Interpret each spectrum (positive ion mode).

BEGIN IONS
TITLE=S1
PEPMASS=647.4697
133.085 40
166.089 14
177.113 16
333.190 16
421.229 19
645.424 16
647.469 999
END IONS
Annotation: Ion C33H68NaO10+, likely [M+Na]+ of C33H68O10; structure open. A better scan would help confirm this. Confidence 0.72. Eluted at 10.0 min.
Structure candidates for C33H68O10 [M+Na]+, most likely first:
CCCCCCCCCCCCCCCOCCOCCOCCOCCOCCOCCOCCOCCOCCO 0.17
CCCCCCCCCCCCOCC(C)OCC(C)OCC(C)OCCOCCOCCOCCOCCOCCO 0.07
CCCCCCCCCCCCCOCCOCCOCCOCCOCCOCCOCCOCCOCCOCC 0.06
none of these 0.70
Peak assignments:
m/z 647.469 C33H68NaO10+ precursor
m/z 133.085 C6H13O3+

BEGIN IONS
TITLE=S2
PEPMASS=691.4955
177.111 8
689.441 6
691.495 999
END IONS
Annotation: Ion C35H72NaO11+, likely [M+Na]+ of C35H72O11; structure open. Another ion of the same compound would help confirm this. Confidence 0.77. Eluted at 10.0 min.

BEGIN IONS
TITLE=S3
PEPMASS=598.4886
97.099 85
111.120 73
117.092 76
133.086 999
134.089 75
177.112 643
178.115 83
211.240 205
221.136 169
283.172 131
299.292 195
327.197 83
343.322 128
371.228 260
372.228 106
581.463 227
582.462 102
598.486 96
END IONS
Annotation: [M+NH4]+ of C31H64O9; a weak lead is CCCCCCCCCCCCCCCOCCOCCOCCOCCOCCOCCOCCOCCO or something close to it. Class: Organooxygen compounds. Confidence 0.51. Eluted at 10.1 min.
Structure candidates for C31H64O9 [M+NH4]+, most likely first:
CCCCCCCCCCCCCCCOCCOCCOCCOCCOCCOCCOCCOCCO 0.41
none of these 0.59
Peak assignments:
m/z 598.486 C31H68NO9+ precursor
m/z 582.462 C30H64NO9+ (CH4 lost)
m/z 581.463 C31H65O9+ (NH3 lost)
m/z 371.228 C16H35O9+
m/z 299.292 C19H39O2+
m/z 211.240 C15H31+
m/z 117.092 C6H13O2+

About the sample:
Source given for the study: Homo sapiens
Instrument: maXis
Sample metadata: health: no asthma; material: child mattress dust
Project: Mattress Dust
